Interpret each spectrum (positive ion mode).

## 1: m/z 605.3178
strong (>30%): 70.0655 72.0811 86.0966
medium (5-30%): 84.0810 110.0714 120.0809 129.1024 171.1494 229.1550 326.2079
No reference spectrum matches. No confident formula. By mass alone: 171.1494 C9H19N2O+, 120.0809 C8H10N+, 110.0714 C5H8N3+, 86.0966 C5H12N+, 84.0810 C5H10N+, 72.0811 C4H10N+, 70.0655 C4H8N+. Often a marker: 110.0714 (histidine immonium), 86.0966 (leucine or isoleucine immonium), 70.0655 (proline immonium); isomers are possible. Eluted at 174 s.

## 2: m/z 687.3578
strong (>30%): 70.0655 [C4H8N+] 86.0966 [C5H12N+] 201.1235 [C9H17N2O3+] 229.1549 [C11H21N2O3+]
medium (5-30%): 72.0811 [C4H10N+] 84.0446 [C4H6NO+] 102.0551 [C4H8NO2+] 213.0873 [C9H13N2O4+] 229.1203 [C11H13N6+] 358.1619 [C15H24N3O7+]
Ion C30H51N6O12+, likely [M+H]+ of C30H50N6O12; structure open. Eluted at 175 s.

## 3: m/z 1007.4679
strong (>30%): 70.0655 [C4H8N+] 223.1082 [C11H15N2O3+] 251.1028 [C12H15N2O4+] 515.2463
medium (5-30%): 86.0965 [C5H12N+] 185.0919 [C8H13N2O3+] 213.0875 [C9H13N2O4+] 270.1083 [C11H16N3O5+] 380.1480 398.1682
Ion formula probably C44H67N10O17+. Class: Polypeptides. Eluted at 175 s.

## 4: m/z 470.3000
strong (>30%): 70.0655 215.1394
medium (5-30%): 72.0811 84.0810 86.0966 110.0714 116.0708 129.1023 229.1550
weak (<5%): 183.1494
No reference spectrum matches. No confident formula. By mass alone: 116.0708 C5H10NO2+, 110.0714 C5H8N3+, 86.0966 C5H12N+, 84.0810 C5H10N+, 72.0811 C4H10N+, 70.0655 C4H8N+. Often a marker: 86.0966 (leucine or isoleucine immonium), 84.0810 (lysine or pipecolate immonium), 70.0655 (proline immonium); isomers are possible. Eluted at 176 s.

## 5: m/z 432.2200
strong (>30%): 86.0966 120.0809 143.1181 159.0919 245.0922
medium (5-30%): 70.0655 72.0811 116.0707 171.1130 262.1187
Ion C23H31N2O6+, likely [M+H]+ of C23H30N2O6; structure open. What was isolated is the M+1 isotope of that ion. Eluted at 177 s.

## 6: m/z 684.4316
strong (>30%): 70.0655 [C4H8N+] 86.0966 [C5H12N+] 141.1023 [C7H13N2O+] 169.0974 [C8H13N2O2+] 183.1494 [C10H19N2O+] 211.1445 [C11H19N2O2+]
medium (5-30%): 72.0811 [C4H10N+] 136.0759 [C8H10NO+] 282.1810 [C14H24N3O3+] 395.2647
Ion formula probably C32H58N7O9+. Eluted at 177 s.

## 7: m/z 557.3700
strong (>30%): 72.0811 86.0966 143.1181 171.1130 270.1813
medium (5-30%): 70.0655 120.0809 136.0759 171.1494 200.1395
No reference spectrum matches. Tentative formulas, best first: C31H49N4O5+, score 0.20. By mass alone: 171.1494 C9H19N2O+, 171.1130 C8H15N2O2+, 143.1181 C7H15N2O+, 136.0759 C8H10NO+, 120.0809 C8H10N+, 86.0966 C5H12N+, 72.0811 C4H10N+, 70.0655 C4H8N+. Often a marker: 120.0809 (phenylalanine immonium), 86.0966 (leucine or isoleucine immonium), 70.0655 (proline immonium); isomers are possible. Eluted at 194 s.

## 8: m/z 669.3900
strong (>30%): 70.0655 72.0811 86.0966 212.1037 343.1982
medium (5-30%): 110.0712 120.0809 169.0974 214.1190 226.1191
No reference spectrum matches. Tentative formulas, best first: C33H57N4O8S+, score 0.08. By mass alone: 169.0974 C8H13N2O2+, 120.0809 C8H10N+, 110.0712 C5H8N3+, 86.0966 C5H12N+, 72.0811 C4H10N+, 70.0655 C4H8N+. Often a marker: 120.0809 (phenylalanine immonium), 86.0966 (leucine or isoleucine immonium), 70.0655 (proline immonium); isomers are possible. Eluted at 196 s.

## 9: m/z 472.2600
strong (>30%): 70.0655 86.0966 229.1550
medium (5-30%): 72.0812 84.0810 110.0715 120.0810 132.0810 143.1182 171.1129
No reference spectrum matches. Tentative formulas, best first: C29H34N3O3+, score 0.16. By mass alone: 171.1129 C8H15N2O2+, 143.1182 C7H15N2O+, 132.0810 C9H10N+, 120.0810 C8H10N+, 110.0715 C5H8N3+, 86.0966 C5H12N+, 84.0810 C5H10N+, 72.0812 C4H10N+, 70.0655 C4H8N+. Often a marker: 86.0966 (leucine or isoleucine immonium), 70.0655 (proline immonium); isomers are possible. Eluted at 200 s.

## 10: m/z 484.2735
strong (>30%): 70.0655 [C4H8N+] 86.0966 [C5H12N+] 126.0221 [C2H8NO3S+]
medium (5-30%): 72.0811 [C4H10N+] 120.0810 [C8H10N+] 129.1023 281.2266 [C21H29+] 323.2373 [C23H31O+] 341.2477 [C23H33O2+] 466.2630 [C25H40NO5S+]
Ion formula probably C25H42NO6S+. Eluted at 202 s.
Structure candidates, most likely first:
CC(CC(=O)NCCS(=O)(=O)O)C1CCC2C3C(O)CC4CC(=O)CCC4(C)C3CCC12C as [M+H]+ (in silico) (0.07)
CC(CC(=O)NCCS(=O)(=O)O)C1CCC2C3C(O)C(O)C4CC(O)CCC4(C)C3CCC12C as [M+H-H2O]+ (in silico) (0.04)
something else (0.89)

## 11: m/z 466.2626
strong (>30%): 70.0655 [C4H8N+] 72.0812 [C4H10N+] 86.0966 [C5H12N+] 126.0221 [C2H8NO3S+]
medium (5-30%): 84.0810 [C5H10N+] 110.0715 120.0810 [C8H10N+] 129.1024 281.2267 [C21H29+] 323.2368 [C23H31O+]
The ion is C25H40NO5S+. Class: Steroids and steroid derivatives. A better scan would help confirm this. Eluted at 204 s.

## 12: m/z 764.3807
strong (>30%): 70.0655 [C4H8N+] 86.0966 [C5H12N+] 120.0809 [C8H10N+] 157.1337 [C8H17N2O+] 169.1336 [C9H17N2O+] 185.1286 [C9H17N2O2+] 201.1235 [C9H17N2O3+] 300.1552 [C13H22N3O5+]
medium (5-30%): 197.1286 [C10H17N2O2+] 229.1184 [C10H17N2O4+]
Ion formula probably C35H54N7O12+. Eluted at 205 s.

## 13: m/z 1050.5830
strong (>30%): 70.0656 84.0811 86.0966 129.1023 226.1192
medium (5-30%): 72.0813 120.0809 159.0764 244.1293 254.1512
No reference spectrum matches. No confident formula. By mass alone: 159.0764 C6H11N2O3+, 120.0809 C8H10N+, 86.0966 C5H12N+, 84.0811 C5H10N+, 72.0813 C4H10N+, 70.0656 C4H8N+. Often a marker: 86.0966 (leucine or isoleucine immonium), 84.0811 (lysine or pipecolate immonium), 70.0656 (proline immonium); isomers are possible. Eluted at 212 s.

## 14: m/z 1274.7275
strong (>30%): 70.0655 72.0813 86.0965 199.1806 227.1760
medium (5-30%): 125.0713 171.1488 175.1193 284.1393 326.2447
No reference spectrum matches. No confident formula. By mass alone: 125.0713 C6H9N2O+, 86.0965 C5H12N+, 72.0813 C4H10N+, 70.0655 C4H8N+. Often a marker: 86.0965 (leucine or isoleucine immonium), 70.0655 (proline immonium); isomers are possible. Eluted at 214 s.

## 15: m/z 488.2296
strong (>30%): 70.0655 [C4H8N+] 72.0811 [C4H10N+] 86.0966 [C5H12N+] 159.0918 [C10H11N2+] 302.1499 [C16H20N3O3+]
medium (5-30%): 120.0810 [C8H10N+] 130.0652 [C9H8N+] 170.0603 [C11H8NO+] 188.0708 [C11H10NO2+] 229.1550 [C11H21N2O3+]
[M+H]+ of C27H29N5O4; probably NC(Cc1c[nH]c2ccccc12)C(=O)N1CCCC1C(=O)NC(Cc1c[nH]c2ccccc12)C(=O)O or a near isomer. Eluted at 215 s.
Structure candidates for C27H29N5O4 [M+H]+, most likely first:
NC(Cc1c[nH]c2ccccc12)C(=O)N1CCCC1C(=O)NC(Cc1c[nH]c2ccccc12)C(=O)O (0.72)
something else (0.28)

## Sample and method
Organism or sample type: Mus musculus
Acquired on: Q Exactive
This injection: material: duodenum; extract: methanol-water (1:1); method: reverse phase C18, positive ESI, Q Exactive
Dataset: ABX 3D Mouse Plates 1-16
